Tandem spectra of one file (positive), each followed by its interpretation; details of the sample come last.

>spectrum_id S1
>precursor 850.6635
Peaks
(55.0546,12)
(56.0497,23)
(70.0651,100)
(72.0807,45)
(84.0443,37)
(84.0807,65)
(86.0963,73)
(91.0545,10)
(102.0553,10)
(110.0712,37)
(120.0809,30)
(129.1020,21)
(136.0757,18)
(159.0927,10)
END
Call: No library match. Formula: undetermined. Fragments with one fitting formula: 136.0757 C8H10NO+, 129.1020 C6H13N2O+, 120.0809 C8H10N+, 110.0712 C5H8N3+, 102.0553 C4H8NO2+, 91.0545 C7H7+, 86.0963 C5H12N+, 84.0807 C5H10N+, 84.0443 C4H6NO+, 72.0807 C4H10N+, 70.0651 C4H8N+, 56.0497 C3H6N+, 55.0546 C4H7+. Observed at 5.2 min.

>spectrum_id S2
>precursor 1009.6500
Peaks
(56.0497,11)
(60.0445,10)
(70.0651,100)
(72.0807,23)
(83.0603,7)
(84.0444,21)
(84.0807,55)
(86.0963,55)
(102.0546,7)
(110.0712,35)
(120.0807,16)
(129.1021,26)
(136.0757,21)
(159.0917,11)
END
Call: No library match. Formula: undetermined. Fragments with one fitting formula: 159.0917 C10H11N2+, 136.0757 C8H10NO+, 129.1021 C6H13N2O+, 120.0807 C8H10N+, 110.0712 C5H8N3+, 102.0546 C4H8NO2+, 86.0963 C5H12N+, 84.0807 C5H10N+, 84.0444 C4H6NO+, 83.0603 C4H7N2+, 72.0807 C4H10N+, 70.0651 C4H8N+, 60.0445 C2H6NO+, 56.0497 C3H6N+. Observed at 5.2 min.

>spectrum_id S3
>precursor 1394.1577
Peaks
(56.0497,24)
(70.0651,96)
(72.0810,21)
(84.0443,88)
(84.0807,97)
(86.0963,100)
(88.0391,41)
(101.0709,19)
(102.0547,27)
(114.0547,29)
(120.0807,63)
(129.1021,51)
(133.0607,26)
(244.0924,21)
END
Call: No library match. Formula: undetermined. Fragments with one fitting formula: 129.1021 C6H13N2O+, 120.0807 C8H10N+, 114.0547 C5H8NO2+, 102.0547 C4H8NO2+, 101.0709 C4H9N2O+, 88.0391 C3H6NO2+, 86.0963 C5H12N+, 84.0807 C5H10N+, 84.0443 C4H6NO+, 72.0810 C4H10N+, 70.0651 C4H8N+, 56.0497 C3H6N+. Observed at 5.2 min.

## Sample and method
Organism: Mus musculus
Mass spectrometer: Q Exactive
Sample metadata: genotype: Baat knockout; extract: 70% methanol; material: cecum
Study: BAAT knockout mouse metabolome
